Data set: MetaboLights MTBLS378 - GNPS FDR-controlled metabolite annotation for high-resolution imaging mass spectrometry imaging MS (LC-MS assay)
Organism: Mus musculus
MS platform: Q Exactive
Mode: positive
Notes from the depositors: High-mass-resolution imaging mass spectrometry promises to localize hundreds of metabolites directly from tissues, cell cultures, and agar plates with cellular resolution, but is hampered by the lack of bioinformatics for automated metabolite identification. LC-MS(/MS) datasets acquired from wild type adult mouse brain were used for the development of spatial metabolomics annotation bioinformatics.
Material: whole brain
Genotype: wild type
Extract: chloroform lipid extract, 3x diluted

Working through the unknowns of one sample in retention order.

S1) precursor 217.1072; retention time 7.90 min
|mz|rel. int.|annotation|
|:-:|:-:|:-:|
|217.1073|1.000|precursor|
|173.0807|0.595|C8H13O4+ loss of C2H4O|
|155.0702|0.305|C8H11O3+ loss of C2H6O2|
|111.0446|0.239|C6H7O2+|
|129.0550|0.151|C6H9O3+ loss of C4H8O2|
|89.0602|0.056|C4H9O2+|
|199.0975|0.055|C10H15O4+ loss of H2O|
|210.0710|0.036||
|129.8605|0.032||
|99.0465|0.032||
-> Tentatively Lactone G (AA-DEG), O=C1CCCCC(=O)OCCOCCO1 (C10H16O5, [M+H]+). This scan alone may not settle the call. (p = 0.58).
Candidates for C10H16O5 [M+H]+, with the chance of each: 0.58 Lactone G (AA-DEG), O=C1CCCCC(=O)OCCOCCO1 | 0.42 not listed

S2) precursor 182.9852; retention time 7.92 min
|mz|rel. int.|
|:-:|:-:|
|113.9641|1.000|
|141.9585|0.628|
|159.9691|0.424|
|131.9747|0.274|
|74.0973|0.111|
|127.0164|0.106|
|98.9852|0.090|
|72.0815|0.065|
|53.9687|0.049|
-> Reads as inorganic or metal-containing ion. (p = 0.80)

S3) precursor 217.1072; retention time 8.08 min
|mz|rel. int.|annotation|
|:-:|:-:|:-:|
|217.1071|1.000|precursor|
|173.0811|0.756|C8H13O4+ loss of C2H4O|
|155.0704|0.397|C8H11O3+ loss of C2H6O2|
|111.0446|0.263|C6H7O2+|
|89.0604|0.089|C4H9O2+|
|129.0547|0.088|C6H9O3+ loss of C4H8O2|
|199.0981|0.063||
|189.1412|0.049||
|119.9770|0.048||
|175.7910|0.045||
|130.8235|0.040||
-> Tentatively Lactone G (AA-DEG), O=C1CCCCC(=O)OCCOCCO1 (C10H16O5, [M+H]+). This scan alone may not settle the call. (p = 0.58).
Candidates for C10H16O5 [M+H]+, with the chance of each: 0.58 Lactone G (AA-DEG), O=C1CCCCC(=O)OCCOCCO1 | 0.42 not listed

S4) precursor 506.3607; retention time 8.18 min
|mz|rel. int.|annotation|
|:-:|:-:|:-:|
|264.2687|1.000|C18H34N+|
|390.3730|0.356||
|408.3812|0.271||
|488.3492|0.244|C26H51NO5P+ loss of H2O|
|184.0734|0.210||
|71.8778|0.137||
|254.7915|0.026||
|252.7475|0.025||
|207.2289|0.024||
|71.8812|0.022||
|178.9964|0.021||
-> Likely the lipid CerP 26:1;O2 (C26H52NO6P, [M+H]+). This scan alone may not settle the call. (p = 0.75)

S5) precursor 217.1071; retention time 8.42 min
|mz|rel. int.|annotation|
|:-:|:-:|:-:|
|217.1067|1.000|precursor|
|173.0810|0.818|C8H13O4+ loss of C2H4O|
|155.0699|0.313|C8H11O3+ loss of C2H6O2|
|111.0447|0.266|C6H7O2+|
|199.0964|0.068|C10H15O4+ loss of H2O|
|101.0604|0.052|C5H9O2+|
|129.0554|0.043|C6H9O3+ loss of C4H8O2|
|132.9688|0.041||
|95.9281|0.033||
-> The ion is C10H17O5+. This scan alone may not settle the call. (p = 0.97)

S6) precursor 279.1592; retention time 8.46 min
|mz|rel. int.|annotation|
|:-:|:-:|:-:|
|149.0235|1.000|C8H5O3+|
|57.0708|0.210|C4H9+|
|248.7966|0.042||
|83.0773|0.033||
-> [M+H]+ of C16H22O4; a weak lead is Diisobutyl phthalate, CC(C)COC(=O)c1ccccc1C(=O)OCC(C)C or something close to it. Likely class: Benzene and substituted derivatives. (p = 0.52).
Candidates for C16H22O4 [M+H]+, with the chance of each: 0.30 Dibutyl phthalate, CCCCOC(=O)c1ccccc1C(=O)OCCCC | 0.17 Diisobutyl phthalate, CC(C)COC(=O)c1ccccc1C(=O)OCC(C)C | 0.07 MEHP, CCCCC(CC)COC(=O)c1ccccc1C(=O)O | 0.04 Octyl hydrogen phthalate, CCCCCCCCOC(=O)c1ccccc1C(=O)O | 0.42 not listed

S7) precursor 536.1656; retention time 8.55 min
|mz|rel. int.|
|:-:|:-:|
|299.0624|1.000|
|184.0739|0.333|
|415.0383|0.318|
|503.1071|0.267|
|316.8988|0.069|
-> Reads as siloxane background ion. (p = 0.95)

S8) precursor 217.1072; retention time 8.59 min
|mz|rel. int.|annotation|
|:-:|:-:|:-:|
|217.1074|1.000|precursor|
|173.0810|0.798|C8H13O4+ loss of C2H4O|
|155.0704|0.345|C8H11O3+ loss of C2H6O2|
|111.0447|0.239|C6H7O2+|
|129.0553|0.090|C6H9O3+ loss of C4H8O2|
|89.0603|0.082|C4H9O2+|
|76.8966|0.034||
-> The ion is C10H17O5+. This scan alone may not settle the call. (p = 0.97)

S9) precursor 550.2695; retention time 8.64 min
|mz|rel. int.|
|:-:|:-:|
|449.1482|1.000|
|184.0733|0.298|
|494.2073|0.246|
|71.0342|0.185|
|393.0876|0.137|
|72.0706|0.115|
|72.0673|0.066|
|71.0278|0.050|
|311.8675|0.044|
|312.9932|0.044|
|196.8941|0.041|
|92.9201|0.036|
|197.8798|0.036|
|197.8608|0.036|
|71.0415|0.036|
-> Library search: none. Tentative formulas, best first: C25H46NO8P2+ 0.21. Mass differences fit C4H8 to 494.2073.

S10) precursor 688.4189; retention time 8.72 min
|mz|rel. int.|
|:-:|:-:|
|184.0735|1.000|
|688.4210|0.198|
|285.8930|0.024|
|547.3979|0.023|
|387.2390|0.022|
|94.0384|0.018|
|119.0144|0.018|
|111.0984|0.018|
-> Tentatively the lipid PS 29:3 (C35H62NO10P, [M+H]+). (p = 0.59)

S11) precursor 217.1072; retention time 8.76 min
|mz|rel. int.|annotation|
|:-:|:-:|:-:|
|217.1070|1.000|precursor|
|173.0810|0.633|C8H13O4+ loss of C2H4O|
|155.0701|0.351|C8H11O3+ loss of C2H6O2|
|111.0444|0.242|C6H7O2+|
|89.0605|0.052|C4H9O2+|
|199.0961|0.046|C10H15O4+ loss of H2O|
|129.0545|0.040|C6H9O3+ loss of C4H8O2|
|142.0775|0.036||
|78.0466|0.033||
-> Tentatively Lactone G (AA-DEG), O=C1CCCCC(=O)OCCOCCO1 (C10H16O5, [M+H]+). This scan alone may not settle the call. (p = 0.58).
Candidates for C10H16O5 [M+H]+, with the chance of each: 0.58 Lactone G (AA-DEG), O=C1CCCCC(=O)OCCOCCO1 | 0.42 not listed

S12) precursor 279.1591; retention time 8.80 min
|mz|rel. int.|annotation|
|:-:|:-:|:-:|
|149.0235|1.000|C8H5O3+|
|70.9612|0.327||
|70.9574|0.276||
|57.0708|0.207|C4H9+|
|70.9656|0.079||
|256.0028|0.071||
|231.9975|0.065||
|71.9802|0.048||
|70.9710|0.045||
|124.0331|0.044||
|108.8615|0.037||
-> [M+H]+ of C16H22O4; a weak lead is Dibutyl phthalate, CCCCOC(=O)c1ccccc1C(=O)OCCCC or something close to it. Likely class: Benzene and substituted derivatives. (p = 0.53).
Candidates for C16H22O4 [M+H]+, with the chance of each: 0.49 Dibutyl phthalate, CCCCOC(=O)c1ccccc1C(=O)OCCCC | 0.10 Diisobutyl phthalate, CC(C)COC(=O)c1ccccc1C(=O)OCC(C)C | 0.06 Octyl hydrogen phthalate, CCCCCCCCOC(=O)c1ccccc1C(=O)O | 0.05 MEHP, CCCCC(CC)COC(=O)c1ccccc1C(=O)O | 0.04 2-Methyl butyl propyl phthalate, CCCOC(=O)c1ccccc1C(=O)OCC(C)CC | 0.26 not listed

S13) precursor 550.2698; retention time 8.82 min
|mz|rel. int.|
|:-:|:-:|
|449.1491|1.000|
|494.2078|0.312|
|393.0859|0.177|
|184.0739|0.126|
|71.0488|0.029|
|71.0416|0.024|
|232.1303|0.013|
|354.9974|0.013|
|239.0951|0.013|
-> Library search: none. Tentative formulas, best first: C34H36N3O4+ 0.24. Mass differences fit C4H8 to 494.2078.

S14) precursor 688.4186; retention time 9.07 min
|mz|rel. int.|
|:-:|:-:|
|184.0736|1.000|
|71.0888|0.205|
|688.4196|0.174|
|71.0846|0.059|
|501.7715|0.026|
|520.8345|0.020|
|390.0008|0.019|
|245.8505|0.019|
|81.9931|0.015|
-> Likely the lipid PS 29:3 (C35H62NO10P, [M+H]+). This scan alone may not settle the call. (p = 0.81)

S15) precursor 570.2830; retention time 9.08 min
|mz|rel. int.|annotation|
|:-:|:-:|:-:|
|385.2739|1.000|C25H37O3+|
|72.1031|0.138||
|184.0737|0.135||
|119.0865|0.037||
|214.8415|0.035||
|381.0758|0.031||
|118.0690|0.026||
|167.8746|0.023||
|62.0679|0.023||
-> Tentatively the lipid LPS 22:6 (C28H44NO9P, [M+H]+). (p = 0.51)

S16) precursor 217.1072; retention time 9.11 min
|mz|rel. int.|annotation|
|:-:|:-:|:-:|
|217.1072|1.000|precursor|
|173.0811|0.799|C8H13O4+ loss of C2H4O|
|155.0706|0.420|C8H11O3+ loss of C2H6O2|
|111.0447|0.227|C6H7O2+|
|101.0606|0.056|C5H9O2+|
|199.0980|0.055||
|180.9711|0.047||
|129.0559|0.047||
|201.2538|0.045||
|82.9091|0.040||
-> Tentatively Lactone G (AA-DEG), O=C1CCCCC(=O)OCCOCCO1 (C10H16O5, [M+H]+). This scan alone may not settle the call. (p = 0.58).
Candidates for C10H16O5 [M+H]+, with the chance of each: 0.58 Lactone G (AA-DEG), O=C1CCCCC(=O)OCCOCCO1 | 0.42 not listed

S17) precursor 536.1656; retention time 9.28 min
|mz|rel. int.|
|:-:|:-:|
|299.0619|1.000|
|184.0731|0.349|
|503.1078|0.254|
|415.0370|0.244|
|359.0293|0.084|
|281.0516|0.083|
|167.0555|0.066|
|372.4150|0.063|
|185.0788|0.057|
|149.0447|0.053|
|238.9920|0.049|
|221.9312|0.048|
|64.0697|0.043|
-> Reads as siloxane background ion. (p = 0.95)

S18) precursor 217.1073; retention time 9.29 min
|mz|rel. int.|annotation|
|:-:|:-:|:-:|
|217.1071|1.000|precursor|
|173.0812|0.650|C8H13O4+ loss of C2H4O|
|155.0706|0.306|C8H11O3+ loss of C2H6O2|
|111.0449|0.237|C6H7O2+|
|199.0979|0.068||
|129.0554|0.068|C6H9O3+ loss of C4H8O2|
|89.0606|0.049|C4H9O2+|
|54.9241|0.034||
|122.1207|0.033||
-> Tentatively Lactone G (AA-DEG), O=C1CCCCC(=O)OCCOCCO1 (C10H16O5, [M+H]+). This scan alone may not settle the call. (p = 0.58).
Candidates for C10H16O5 [M+H]+, with the chance of each: 0.58 Lactone G (AA-DEG), O=C1CCCCC(=O)OCCOCCO1 | 0.42 not listed

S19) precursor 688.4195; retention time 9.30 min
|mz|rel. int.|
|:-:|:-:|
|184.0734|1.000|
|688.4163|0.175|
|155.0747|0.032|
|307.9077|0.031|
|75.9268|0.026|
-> Tentatively the lipid PS 29:3 (C35H62NO10P, [M+H]+). (p = 0.53)
